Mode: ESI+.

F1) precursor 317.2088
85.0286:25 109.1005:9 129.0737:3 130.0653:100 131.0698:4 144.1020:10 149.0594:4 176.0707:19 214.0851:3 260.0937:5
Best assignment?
Low-mass fragments fit 144.1020 C7H14NO2+, 85.0286 C4H5O2+. Elutes at 2.8 min.

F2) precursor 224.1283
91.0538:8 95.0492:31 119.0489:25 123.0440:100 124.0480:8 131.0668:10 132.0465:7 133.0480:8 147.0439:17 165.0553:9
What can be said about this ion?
[M]+ of C12H18NO3, probably tyrosine betaine, C[N+](C)(C)C(Cc1ccc(O)cc1)C(=O)O. Elutes at 0.4 min.
Ranked candidates for C12H18NO3 [M]+: tyrosine betaine, C[N+](C)(C)C(Cc1ccc(O)cc1)C(=O)O, p=0.71 | other, p=0.29
Peak formulas, by exact mass: m/z 165.0553 C9H9O3+ (C3H9N lost) | m/z 147.0439 C9H7O2+ (C3H11NO lost) | m/z 123.0440 C7H7O2+ | m/z 119.0489 C8H7O+ | m/z 95.0492 C6H7O+ | m/z 91.0538 C7H7+ benzyl/tropylium

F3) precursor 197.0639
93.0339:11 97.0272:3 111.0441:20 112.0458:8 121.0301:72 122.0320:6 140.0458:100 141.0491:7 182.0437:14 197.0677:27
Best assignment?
Low-mass fragments fit 111.0441 C6H7O2+, 93.0339 C6H5O+. Elutes at 0.8 min.

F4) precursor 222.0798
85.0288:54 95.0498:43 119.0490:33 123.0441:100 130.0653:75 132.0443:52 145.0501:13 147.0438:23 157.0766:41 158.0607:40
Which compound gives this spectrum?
Ion formula probably C8H16NO4S+. The call may need more than this one scan. Elutes at 0.4 min.
Peak formulas, by exact mass: m/z 145.0501 C6H9O4+ (C2H7NS lost) | m/z 123.0441 C7H7O2+ (CH9NO2S lost) | m/z 119.0490 C8H7O+ | m/z 95.0498 C6H7O+ | m/z 85.0288 C4H5O2+

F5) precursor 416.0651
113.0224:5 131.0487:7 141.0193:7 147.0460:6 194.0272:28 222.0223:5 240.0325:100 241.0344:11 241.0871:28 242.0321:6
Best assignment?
Ion C16H18NO10S+, likely [M+H]+ of C16H17NO10S; structure open. Elutes at 2.7 min.
Peak formulas, by exact mass: m/z 242.0321 C6H12NO7S+ | m/z 241.0871 C15H13O3+ | m/z 240.0325 C10H10NO4S+ | m/z 222.0223 C10H8NO3S+ | m/z 194.0272 C9H8NO2S+ | m/z 141.0193 C6H5O4+ | m/z 131.0487 C9H7O+

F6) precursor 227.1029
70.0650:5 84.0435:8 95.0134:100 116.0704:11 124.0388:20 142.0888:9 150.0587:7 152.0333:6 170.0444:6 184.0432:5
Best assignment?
Ion C10H15N2O4+, likely [M+H]+ of C10H14N2O4; structure open. Class: Carboxylic acids and derivatives. Elutes at 0.6 min.
Ranked candidates for C10H14N2O4 [M+H]+: N-[2-(3-hydroxypropylamino)-2-oxoethyl]furan-2-carboxamide, O=C(CNC(=O)c1ccco1)NCCCO, p=0.18 | other, p=0.82
Peak formulas, by exact mass: m/z 170.0444 C7H8NO4+ (C3H7N lost) | m/z 124.0388 C6H6NO2+ | m/z 116.0704 C5H10NO2+ | m/z 95.0134 C5H3O2+ | m/z 84.0435 C4H6NO+ | m/z 70.0650 C4H8N+

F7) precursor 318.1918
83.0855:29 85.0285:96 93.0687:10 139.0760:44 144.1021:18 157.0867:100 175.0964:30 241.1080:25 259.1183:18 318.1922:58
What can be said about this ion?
A weak lead: CAR 8:1;O2, C15H27NO6, [M+H]+. Elutes at 2.5 min.
Peak formulas, by exact mass: m/z 318.1922 precursor | m/z 259.1183 C12H19O6+ (C3H9N lost) | m/z 241.1080 C12H17O5+ (C3H11NO lost) | m/z 175.0964 C8H15O4+ | m/z 157.0867 C8H13O3+ | m/z 144.1021 C7H14NO2+ | m/z 139.0760 C8H11O2+ | m/z 85.0285 C4H5O2+ | m/z 83.0855 C6H11+

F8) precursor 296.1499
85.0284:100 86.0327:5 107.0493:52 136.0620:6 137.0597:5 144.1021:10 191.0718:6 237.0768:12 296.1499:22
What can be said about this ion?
Ion formula probably C15H22NO5+. This scan alone may not settle the call. Elutes at 1.0 min.
Peak formulas, by exact mass: m/z 296.1499 precursor | m/z 237.0768 C12H13O5+ (C3H9N lost) | m/z 144.1021 C7H14NO2+ | m/z 137.0597 C8H9O2+ | m/z 107.0493 C7H7O+ | m/z 85.0284 C4H5O2+

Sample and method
Organism: Homo sapiens
Acquired on: maXis
Material: urine
Treatment: flash freeze
Data set: Urine Storage Study 5.16.22
Keywords: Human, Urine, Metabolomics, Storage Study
